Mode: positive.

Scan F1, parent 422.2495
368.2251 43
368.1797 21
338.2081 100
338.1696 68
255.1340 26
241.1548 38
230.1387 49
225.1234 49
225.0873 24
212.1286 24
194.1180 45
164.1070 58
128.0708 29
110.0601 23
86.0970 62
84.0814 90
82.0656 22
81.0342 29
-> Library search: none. Candidate ion formulas, none certain: C18H36N3O8+ 0.44. Small ions: 164.1070 C10H14NO+, 128.0708 C6H10NO2+, 110.0601 C6H8NO+, 86.0970 C5H12N+, 84.0814 C5H10N+, 82.0656 C5H8N+, 81.0342 C5H5O+. Commonly read as 86.0970 (leucine or isoleucine immonium), 84.0814 (lysine or pipecolate immonium), though other structures fit. RT = 0.3 min

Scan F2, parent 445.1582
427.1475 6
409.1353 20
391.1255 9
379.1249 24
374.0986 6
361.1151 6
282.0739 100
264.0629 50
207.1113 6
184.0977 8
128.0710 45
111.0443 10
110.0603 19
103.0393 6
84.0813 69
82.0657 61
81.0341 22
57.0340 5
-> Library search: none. Candidate ion formulas, none certain: C20H26N2NaO8+ 0.43. Small ions: 128.0710 C6H10NO2+, 111.0443 C6H7O2+, 110.0603 C6H8NO+, 103.0393 C4H7O3+, 84.0813 C5H10N+, 82.0657 C5H8N+, 81.0341 C5H5O+, 57.0340 C3H5O+. Commonly read as 84.0813 (lysine or pipecolate immonium), though other structures fit. RT = 4.4 min

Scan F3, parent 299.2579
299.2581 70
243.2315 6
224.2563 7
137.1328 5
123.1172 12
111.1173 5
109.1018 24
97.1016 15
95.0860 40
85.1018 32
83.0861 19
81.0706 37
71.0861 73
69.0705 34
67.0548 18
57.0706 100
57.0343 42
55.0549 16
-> Probably MG 15:0, C18H36O4, as [M+H-H2O]+. RT = 4.5 min.
Peak formulas, by exact mass: 55.0549 C4H7+ | 57.0343 C3H5O+ | 57.0706 C4H9+ | 67.0548 C5H7+ | 69.0705 C5H9+ | 71.0861 C5H11+ | 81.0706 C6H9+ | 83.0861 C6H11+ | 85.1018 C6H13+ | 95.0860 C7H11+ | 97.1016 C7H13+ | 109.1018 C8H13+ loss of C10H22O3 | 111.1173 C8H15+ loss of C10H20O3 | 123.1172 C9H15+ loss of C9H20O3 | 137.1328 C10H17+ loss of C8H18O3 | 243.2315 C15H31O2+ loss of C3H4O | 299.2581 C18H35O3+ (precursor)

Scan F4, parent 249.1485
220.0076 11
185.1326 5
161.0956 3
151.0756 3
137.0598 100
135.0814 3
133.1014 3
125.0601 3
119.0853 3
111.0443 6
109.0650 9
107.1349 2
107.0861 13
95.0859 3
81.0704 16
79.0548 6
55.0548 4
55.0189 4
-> C15H21O3+; most likely C15H20O3 as [M+H]+. No structure assigned. RT = 4.8 min.
Peak formulas, by exact mass: 55.0548 C4H7+ loss of C11H14O3 | 79.0548 C6H7+ loss of C9H14O3 | 81.0704 C6H9+ loss of C9H12O3 | 107.0861 C8H11+ loss of C7H10O3 | 109.0650 C7H9O+ loss of C8H12O2 | 111.0443 C6H7O2+ loss of C9H14O | 137.0598 C8H9O2+ loss of C7H12O | 185.1326 C14H17+ loss of CH2O2 + H2O

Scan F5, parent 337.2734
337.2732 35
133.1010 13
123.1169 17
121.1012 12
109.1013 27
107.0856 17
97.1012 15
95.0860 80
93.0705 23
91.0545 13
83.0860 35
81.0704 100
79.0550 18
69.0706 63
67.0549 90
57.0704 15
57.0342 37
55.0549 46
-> Probably MG 18:2, C21H38O4, as [M+H-H2O]+. RT = 6.1 min.
Peak formulas, by exact mass: 55.0549 C4H7+ | 57.0342 C3H5O+ | 57.0704 C4H9+ | 67.0549 C5H7+ | 69.0706 C5H9+ | 79.0550 C6H7+ | 81.0704 C6H9+ | 83.0860 C6H11+ | 91.0545 C7H7+ | 93.0705 C7H9+ | 95.0860 C7H11+ | 97.1012 C7H13+ | 107.0856 C8H11+ | 109.1013 C8H13+ | 121.1012 C9H13+ | 123.1169 C9H15+ | 133.1010 C10H13+ | 337.2732 C21H37O3+ (precursor)

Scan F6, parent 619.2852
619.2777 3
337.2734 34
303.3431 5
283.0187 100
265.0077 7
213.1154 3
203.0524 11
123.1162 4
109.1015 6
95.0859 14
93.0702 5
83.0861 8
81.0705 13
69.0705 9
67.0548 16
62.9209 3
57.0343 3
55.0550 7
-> Probably LPI 18:2, C27H49O12P, as [M+Na]+. RT = 6.1 min.
Peak formulas, by exact mass: 55.0550 C4H7+ | 67.0548 C5H7+ | 69.0705 C5H9+ | 81.0705 C6H9+ | 83.0861 C6H11+ | 93.0702 C7H9+ | 95.0859 C7H11+ | 109.1015 C8H13+ | 203.0524 C6H12NaO6+ | 283.0187 C6H13NaO9P+ | 337.2734 C21H37O3+

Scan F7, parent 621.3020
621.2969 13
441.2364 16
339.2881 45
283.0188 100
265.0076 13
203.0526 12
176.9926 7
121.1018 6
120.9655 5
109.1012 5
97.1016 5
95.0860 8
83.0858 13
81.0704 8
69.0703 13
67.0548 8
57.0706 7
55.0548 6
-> C27H51NaO12P+; most likely C27H51O12P as [M+Na]+. No structure assigned. Likely class: Glycerophospholipids. RT = 8.3 min.
Peak formulas, by exact mass: 55.0548 C4H7+ | 57.0706 C4H9+ | 67.0548 C5H7+ | 69.0703 C5H9+ | 81.0704 C6H9+ | 83.0858 C6H11+ | 95.0860 C7H11+ | 97.1016 C7H13+ | 109.1012 C8H13+ | 121.1018 C9H13+ | 176.9926 C3H7NaO5P+ | 203.0526 C6H12NaO6+ | 283.0188 C6H13NaO9P+ | 339.2881 C19H40NaO3+ | 621.2969 C27H51NaO12P+ (precursor)

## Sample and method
Listed for the study as a whole: Botrytis cinerea, Bacillus subtilis
Acquired on: Q Exactive HF
Method: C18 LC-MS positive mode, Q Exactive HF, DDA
Dataset: Botrytis-Bacillus - Interaction
Tags: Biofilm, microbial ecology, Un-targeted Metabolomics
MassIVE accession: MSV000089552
